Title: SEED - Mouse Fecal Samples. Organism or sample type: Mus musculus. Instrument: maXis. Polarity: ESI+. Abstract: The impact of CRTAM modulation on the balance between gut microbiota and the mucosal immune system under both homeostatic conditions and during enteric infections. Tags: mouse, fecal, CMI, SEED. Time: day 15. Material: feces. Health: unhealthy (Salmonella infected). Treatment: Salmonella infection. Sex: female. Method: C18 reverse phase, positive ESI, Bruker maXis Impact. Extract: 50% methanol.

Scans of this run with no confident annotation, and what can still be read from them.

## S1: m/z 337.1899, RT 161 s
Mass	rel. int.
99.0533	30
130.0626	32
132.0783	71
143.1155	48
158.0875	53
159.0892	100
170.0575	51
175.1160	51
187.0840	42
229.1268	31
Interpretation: No confident match or formula.

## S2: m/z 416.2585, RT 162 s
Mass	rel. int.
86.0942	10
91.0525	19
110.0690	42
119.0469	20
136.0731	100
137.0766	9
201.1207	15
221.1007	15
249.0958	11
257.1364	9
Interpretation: Small ions: 86.0942 C5H12N+.

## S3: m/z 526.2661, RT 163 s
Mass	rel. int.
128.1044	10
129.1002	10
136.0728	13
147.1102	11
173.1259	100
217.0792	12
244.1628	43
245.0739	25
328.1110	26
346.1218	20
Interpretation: Small ions: 147.1102 C6H15N2O2+.

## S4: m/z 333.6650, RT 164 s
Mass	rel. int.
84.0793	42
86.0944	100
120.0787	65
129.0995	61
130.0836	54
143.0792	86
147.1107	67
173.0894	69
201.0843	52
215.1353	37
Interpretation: Small ions: 86.0944 C5H12N+, 84.0793 C5H10N+.

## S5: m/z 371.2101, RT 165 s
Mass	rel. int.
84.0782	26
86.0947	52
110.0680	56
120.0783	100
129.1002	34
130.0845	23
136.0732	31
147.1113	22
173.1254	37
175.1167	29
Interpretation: Small ions: 86.0947 C5H12N+, 84.0782 C5H10N+.

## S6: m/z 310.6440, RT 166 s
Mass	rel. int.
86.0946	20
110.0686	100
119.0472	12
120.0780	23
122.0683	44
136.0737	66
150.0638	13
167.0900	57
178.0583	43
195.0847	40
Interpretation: Small ions: 86.0946 C5H12N+.

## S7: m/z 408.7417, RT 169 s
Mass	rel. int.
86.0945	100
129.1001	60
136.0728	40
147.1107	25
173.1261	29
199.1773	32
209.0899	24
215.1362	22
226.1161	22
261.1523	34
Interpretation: Small ions: 86.0945 C5H12N+.

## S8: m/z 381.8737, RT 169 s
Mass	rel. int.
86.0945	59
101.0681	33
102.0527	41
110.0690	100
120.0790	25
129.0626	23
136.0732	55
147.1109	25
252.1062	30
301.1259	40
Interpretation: Small ions: 102.0527 C4H8NO2+, 86.0945 C5H12N+.
